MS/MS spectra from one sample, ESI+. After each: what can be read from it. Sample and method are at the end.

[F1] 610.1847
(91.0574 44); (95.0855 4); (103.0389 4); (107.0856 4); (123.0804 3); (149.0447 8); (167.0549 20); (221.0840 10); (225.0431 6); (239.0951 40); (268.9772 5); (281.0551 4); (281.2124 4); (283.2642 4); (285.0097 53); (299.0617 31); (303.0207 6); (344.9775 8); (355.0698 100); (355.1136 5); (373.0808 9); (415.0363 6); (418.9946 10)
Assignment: Likely siloxane background ion. Retention time: 12.3 min.

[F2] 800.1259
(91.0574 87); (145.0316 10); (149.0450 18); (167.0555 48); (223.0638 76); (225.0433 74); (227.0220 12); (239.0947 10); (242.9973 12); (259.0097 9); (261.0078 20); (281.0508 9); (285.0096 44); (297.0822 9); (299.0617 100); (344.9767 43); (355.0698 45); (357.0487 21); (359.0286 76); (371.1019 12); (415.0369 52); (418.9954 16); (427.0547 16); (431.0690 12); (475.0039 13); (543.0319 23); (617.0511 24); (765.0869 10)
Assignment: Likely siloxane background ion. Retention time: 12.4 min.

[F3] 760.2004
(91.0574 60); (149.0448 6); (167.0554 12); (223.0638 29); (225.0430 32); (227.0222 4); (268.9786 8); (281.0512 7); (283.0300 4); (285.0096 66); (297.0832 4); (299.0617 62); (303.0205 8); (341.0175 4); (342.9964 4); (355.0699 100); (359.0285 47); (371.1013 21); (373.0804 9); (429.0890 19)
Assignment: Likely siloxane background ion. Retention time: 12.7 min.

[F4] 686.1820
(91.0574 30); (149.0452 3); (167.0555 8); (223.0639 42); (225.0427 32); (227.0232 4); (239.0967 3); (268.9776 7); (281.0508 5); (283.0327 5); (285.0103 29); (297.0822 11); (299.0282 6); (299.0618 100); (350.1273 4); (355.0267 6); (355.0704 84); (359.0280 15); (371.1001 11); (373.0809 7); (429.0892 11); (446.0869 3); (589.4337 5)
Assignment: Likely siloxane background ion. Retention time: 12.5 min.

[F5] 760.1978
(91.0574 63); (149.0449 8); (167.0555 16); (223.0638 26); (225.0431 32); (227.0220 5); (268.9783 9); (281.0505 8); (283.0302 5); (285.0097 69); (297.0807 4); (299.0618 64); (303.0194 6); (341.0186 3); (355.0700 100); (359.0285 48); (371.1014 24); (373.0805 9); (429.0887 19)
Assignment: Likely siloxane background ion. Retention time: 12.7 min.

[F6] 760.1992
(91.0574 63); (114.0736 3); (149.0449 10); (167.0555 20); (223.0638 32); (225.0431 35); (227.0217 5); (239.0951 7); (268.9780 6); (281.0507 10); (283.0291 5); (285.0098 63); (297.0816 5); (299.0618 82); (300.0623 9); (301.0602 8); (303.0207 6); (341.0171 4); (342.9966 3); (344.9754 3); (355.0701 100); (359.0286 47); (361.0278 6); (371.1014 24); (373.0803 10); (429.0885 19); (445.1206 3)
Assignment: Likely siloxane background ion. Retention time: 12.8 min.

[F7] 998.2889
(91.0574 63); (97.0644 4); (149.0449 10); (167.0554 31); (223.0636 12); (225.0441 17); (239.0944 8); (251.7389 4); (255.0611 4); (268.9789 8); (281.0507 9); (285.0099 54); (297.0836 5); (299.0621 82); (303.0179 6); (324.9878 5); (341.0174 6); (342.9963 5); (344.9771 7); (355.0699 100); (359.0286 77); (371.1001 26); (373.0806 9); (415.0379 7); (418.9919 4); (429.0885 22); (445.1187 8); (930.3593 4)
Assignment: Likely siloxane background ion. Retention time: 12.6 min.

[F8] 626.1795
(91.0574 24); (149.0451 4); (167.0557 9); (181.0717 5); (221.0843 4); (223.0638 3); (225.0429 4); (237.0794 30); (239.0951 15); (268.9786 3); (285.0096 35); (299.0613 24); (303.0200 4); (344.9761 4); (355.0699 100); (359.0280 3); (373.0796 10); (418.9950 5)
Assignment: Likely siloxane background ion. Retention time: 12.4 min.

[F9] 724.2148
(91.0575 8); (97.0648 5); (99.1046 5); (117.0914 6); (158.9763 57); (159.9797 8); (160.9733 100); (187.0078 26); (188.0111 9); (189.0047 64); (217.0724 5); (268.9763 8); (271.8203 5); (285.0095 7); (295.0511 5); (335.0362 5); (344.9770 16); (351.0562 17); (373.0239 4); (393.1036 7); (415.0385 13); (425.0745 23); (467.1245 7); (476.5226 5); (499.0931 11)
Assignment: Fragments with one fitting formula: 117.0914 C6H13O2+, 97.0648 C6H9O+. Formula: undetermined. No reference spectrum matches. Retention time: 12.7 min.

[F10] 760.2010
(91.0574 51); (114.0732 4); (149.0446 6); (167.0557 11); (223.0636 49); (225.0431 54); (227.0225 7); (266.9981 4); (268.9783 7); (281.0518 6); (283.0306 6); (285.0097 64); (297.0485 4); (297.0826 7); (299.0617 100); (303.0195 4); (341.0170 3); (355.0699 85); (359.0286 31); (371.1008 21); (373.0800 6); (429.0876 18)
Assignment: Likely siloxane background ion. Retention time: 12.5 min.

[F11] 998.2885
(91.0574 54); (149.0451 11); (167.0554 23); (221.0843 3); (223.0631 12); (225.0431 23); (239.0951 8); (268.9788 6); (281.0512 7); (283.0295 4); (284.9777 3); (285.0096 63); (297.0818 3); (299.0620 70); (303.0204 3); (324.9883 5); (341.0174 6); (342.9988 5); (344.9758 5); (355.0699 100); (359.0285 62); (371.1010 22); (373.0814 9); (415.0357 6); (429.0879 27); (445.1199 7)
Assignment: Likely siloxane background ion. Retention time: 12.1 min.

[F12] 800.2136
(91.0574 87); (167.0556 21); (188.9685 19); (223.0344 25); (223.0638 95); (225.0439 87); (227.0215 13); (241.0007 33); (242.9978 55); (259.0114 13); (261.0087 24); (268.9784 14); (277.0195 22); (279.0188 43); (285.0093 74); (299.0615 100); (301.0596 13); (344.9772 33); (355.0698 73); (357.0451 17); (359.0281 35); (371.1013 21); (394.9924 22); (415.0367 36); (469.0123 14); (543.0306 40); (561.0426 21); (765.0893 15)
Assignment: Likely siloxane background ion. Retention time: 12.2 min.

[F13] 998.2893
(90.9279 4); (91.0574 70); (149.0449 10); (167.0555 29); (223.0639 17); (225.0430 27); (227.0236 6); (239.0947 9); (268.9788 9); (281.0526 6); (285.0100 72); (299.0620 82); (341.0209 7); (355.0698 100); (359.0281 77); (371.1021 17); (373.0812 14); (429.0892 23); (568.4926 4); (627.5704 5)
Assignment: Likely siloxane background ion. Retention time: 12.5 min.

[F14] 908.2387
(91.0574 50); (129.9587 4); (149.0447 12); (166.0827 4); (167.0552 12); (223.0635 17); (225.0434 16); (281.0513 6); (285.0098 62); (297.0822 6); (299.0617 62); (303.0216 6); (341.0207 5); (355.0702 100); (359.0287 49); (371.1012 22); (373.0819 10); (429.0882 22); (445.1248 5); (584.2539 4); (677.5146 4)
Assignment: Likely siloxane background ion. Retention time: 12.1 min.

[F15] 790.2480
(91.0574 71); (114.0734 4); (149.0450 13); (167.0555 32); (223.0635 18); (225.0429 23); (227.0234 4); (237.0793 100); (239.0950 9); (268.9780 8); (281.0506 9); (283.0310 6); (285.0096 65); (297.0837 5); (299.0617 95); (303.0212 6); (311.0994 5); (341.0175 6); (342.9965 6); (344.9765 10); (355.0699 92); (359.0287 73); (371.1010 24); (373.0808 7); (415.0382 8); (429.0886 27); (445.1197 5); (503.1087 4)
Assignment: Likely siloxane background ion. Retention time: 12.8 min.

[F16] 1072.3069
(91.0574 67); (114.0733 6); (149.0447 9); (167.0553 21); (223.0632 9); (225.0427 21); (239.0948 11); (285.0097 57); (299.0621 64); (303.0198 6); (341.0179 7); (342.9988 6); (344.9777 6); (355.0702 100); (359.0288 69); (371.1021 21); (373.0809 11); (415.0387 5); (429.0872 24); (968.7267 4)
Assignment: Likely siloxane background ion. Retention time: 12.7 min.

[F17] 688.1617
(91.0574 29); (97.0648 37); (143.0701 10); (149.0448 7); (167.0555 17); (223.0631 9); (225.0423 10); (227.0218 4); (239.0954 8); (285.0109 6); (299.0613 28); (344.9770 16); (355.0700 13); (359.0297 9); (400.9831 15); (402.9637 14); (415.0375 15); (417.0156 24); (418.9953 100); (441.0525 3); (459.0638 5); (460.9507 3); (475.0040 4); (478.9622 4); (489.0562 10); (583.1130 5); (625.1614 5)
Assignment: Likely siloxane background ion. A better scan would help confirm this. Retention time: 11.9 min.

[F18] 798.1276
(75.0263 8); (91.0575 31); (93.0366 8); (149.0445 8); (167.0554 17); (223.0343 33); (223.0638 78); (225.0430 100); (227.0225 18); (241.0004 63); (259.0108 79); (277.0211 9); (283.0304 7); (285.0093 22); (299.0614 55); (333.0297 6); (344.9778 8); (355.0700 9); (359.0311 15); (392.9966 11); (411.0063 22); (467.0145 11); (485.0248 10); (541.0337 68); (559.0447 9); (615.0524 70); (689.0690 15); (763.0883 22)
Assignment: Likely siloxane background ion. Retention time: 12.4 min.

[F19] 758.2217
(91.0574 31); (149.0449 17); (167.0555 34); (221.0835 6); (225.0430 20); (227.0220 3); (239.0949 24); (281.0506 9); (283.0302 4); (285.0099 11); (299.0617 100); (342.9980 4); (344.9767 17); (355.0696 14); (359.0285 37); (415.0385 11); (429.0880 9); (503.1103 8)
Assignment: Likely siloxane background ion. Retention time: 12.8 min.

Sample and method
Source given for the study: environmental samples
Acquired on: Q Exactive
Preparation in this study: DOM solid-phase extracted on PPL cartridges, eluted with methanol; LC-MS on Q Exactive.
Extract: PPL solid-phase extraction, methanol
Setting: water depth 12 m
Material: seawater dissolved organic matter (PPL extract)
Study: DOM - Patagonia Fjord
Tags: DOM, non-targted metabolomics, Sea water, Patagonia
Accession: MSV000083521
